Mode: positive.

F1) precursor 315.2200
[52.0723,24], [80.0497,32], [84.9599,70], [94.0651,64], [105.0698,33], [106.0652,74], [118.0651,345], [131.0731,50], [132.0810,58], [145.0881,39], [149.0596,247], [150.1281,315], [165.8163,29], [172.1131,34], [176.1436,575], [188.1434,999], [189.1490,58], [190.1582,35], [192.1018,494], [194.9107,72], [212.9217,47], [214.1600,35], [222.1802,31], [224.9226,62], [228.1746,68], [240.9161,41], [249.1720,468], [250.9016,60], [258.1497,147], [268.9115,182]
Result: Fragments with one fitting formula: 150.1281 C10H16N+, 106.0652 C7H8N+, 94.0651 C6H8N+. No confident formula. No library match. Elutes at 6.9 min.

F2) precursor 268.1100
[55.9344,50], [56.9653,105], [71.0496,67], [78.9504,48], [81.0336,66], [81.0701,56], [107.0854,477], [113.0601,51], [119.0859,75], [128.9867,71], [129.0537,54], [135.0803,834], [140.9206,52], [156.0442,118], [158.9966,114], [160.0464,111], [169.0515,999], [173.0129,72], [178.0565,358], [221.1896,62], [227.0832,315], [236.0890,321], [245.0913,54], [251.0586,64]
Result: Reads as calcium adduct ion (CaC11H20N2O3+). Elutes at 5.5 min.

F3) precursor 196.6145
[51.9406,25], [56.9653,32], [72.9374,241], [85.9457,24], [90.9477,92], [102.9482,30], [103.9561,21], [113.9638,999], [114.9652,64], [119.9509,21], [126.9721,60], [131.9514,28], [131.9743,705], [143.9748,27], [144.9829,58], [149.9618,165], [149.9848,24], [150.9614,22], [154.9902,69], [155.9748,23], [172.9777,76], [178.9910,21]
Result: Likely inorganic or metal-containing ion. Elutes at 6.1 min.

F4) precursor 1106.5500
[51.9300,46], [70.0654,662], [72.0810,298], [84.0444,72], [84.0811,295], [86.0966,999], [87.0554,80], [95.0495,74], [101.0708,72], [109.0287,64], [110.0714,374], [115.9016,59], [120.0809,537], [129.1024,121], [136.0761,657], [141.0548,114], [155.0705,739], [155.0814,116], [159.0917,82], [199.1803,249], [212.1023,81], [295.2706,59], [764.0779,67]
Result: Fragments with one fitting formula: 155.0705 C8H11O3+, 86.0966 C5H12N+, 70.0654 C4H8N+. Often a marker: 86.0966 (leucine or isoleucine immonium), 70.0654 (proline immonium); isomers are possible. No confident formula. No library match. Elutes at 5.6 min.

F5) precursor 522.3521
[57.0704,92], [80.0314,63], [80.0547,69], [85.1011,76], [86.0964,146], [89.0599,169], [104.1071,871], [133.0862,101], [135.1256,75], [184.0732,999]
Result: Fragments with one fitting formula: 104.1071 C5H14NO+, 89.0599 C4H9O2+, 86.0964 C5H12N+. Often a marker: 104.1071 (choline), 89.0599 (polyethylene glycol unit); isomers are possible. No confident formula. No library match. Elutes at 6.5 min.

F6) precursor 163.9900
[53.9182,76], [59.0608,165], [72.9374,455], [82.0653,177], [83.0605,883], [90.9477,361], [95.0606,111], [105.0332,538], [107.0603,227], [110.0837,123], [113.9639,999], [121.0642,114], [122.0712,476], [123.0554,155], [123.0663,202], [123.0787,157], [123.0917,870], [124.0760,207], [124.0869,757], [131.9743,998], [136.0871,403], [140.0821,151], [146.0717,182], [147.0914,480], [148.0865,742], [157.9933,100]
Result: No confident formula. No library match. Elutes at 9.0 min.

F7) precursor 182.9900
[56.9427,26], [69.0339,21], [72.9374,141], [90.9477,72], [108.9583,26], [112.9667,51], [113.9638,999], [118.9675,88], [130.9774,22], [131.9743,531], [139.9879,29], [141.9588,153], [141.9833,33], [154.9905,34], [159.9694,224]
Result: Likely inorganic or metal-containing ion. Elutes at 6.8 min.

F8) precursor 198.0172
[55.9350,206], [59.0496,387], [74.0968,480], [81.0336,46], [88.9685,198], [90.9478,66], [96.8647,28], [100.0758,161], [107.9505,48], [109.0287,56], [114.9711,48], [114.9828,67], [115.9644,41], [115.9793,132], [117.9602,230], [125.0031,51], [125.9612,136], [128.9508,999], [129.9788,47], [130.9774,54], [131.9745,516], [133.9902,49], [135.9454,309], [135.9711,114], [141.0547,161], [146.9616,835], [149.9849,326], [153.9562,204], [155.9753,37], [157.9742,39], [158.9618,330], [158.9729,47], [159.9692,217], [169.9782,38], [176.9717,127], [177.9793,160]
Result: Likely inorganic or metal-containing ion. Elutes at 6.7 min.

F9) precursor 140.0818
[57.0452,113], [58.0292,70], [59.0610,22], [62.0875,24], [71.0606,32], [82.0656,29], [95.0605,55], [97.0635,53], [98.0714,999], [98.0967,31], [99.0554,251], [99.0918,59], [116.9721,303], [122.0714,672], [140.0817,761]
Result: Neutral losses: H2O to 122.0714, C2H2O to 98.0714. Main product ions: 122.0714 C6H8N3+, 99.0554 C4H7N2O+, 98.0714 C4H8N3+, 95.0605 C5H7N2+, 58.0292 C2H4NO+, 57.0452 C2H5N2+. Likely formula C6H9N3O ([M+H]+, ion C6H10N3O+). Elutes at 11.2 min.

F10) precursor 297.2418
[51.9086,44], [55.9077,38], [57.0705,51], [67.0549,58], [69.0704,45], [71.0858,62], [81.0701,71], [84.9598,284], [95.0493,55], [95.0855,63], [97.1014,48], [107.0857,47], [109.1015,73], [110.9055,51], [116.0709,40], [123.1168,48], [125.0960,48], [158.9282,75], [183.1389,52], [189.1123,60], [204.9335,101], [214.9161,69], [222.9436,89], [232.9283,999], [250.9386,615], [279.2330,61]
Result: Likely inorganic or metal-containing ion. Elutes at 6.3 min.

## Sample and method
Species: Homo sapiens
Mass spectrometer: Q Exactive
Preparation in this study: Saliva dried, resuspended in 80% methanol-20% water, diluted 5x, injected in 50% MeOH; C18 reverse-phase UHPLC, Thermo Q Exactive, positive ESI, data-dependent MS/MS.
Material: saliva
Extract: 80% methanol
Time: 10:00 h
Data set: SEED - Saliva Dataset
Repository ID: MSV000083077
